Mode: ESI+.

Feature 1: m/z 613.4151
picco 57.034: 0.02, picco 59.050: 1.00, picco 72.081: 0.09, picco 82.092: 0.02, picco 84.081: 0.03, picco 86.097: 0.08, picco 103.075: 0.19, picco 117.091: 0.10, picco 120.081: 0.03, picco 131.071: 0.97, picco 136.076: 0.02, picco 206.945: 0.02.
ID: Best ion formula, uncertain: C30H61O12+. This ion alone may not settle the call. Confidence 0.81. tR 316 s.
Annotated peaks: m/z 131.071 C6H11O3+; m/z 117.091 C6H13O2+; m/z 103.075 C5H11O2+; m/z 59.050 C3H7O+

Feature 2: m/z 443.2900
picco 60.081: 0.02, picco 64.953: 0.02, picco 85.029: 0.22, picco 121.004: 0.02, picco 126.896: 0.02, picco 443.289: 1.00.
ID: Best ion formula, uncertain: C26H39N2O4+. Confidence 0.90. tR 315 s.
Possible structures for C26H39N2O4 [M]+ (probability): C[N+](C)(C)CC(CC(=O)O)NC(=O)CCCCCCCOCc1cccc2ccccc12 0.12; none of these 0.88
Annotated peaks: m/z 443.289 precursor; m/z 85.029 C4H5O2+; m/z 60.081 C3H10N+

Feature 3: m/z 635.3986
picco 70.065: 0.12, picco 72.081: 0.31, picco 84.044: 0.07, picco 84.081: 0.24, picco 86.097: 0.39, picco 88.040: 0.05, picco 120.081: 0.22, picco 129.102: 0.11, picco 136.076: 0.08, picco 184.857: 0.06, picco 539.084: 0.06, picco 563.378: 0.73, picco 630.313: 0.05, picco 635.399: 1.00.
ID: By mass alone: 136.076 C8H10NO+, 129.102 C6H13N2O+, 120.081 C8H10N+, 88.040 C3H6NO2+, 86.097 C5H12N+, 84.081 C5H10N+, 84.044 C4H6NO+, 72.081 C4H10N+, 70.065 C4H8N+. Often a marker: 120.081 (phenylalanine immonium), 86.097 (leucine or isoleucine immonium), 84.081 (lysine or pipecolate immonium); isomers are possible. tR 315 s.

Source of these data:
Organism: Mus musculus
MS platform: Q Exactive
Study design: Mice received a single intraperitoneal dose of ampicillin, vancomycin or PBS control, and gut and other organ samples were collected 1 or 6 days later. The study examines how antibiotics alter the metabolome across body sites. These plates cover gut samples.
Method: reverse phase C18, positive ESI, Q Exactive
Extract: methanol-water (1:1)
Project: ABX 3D Mouse Plates 1-16
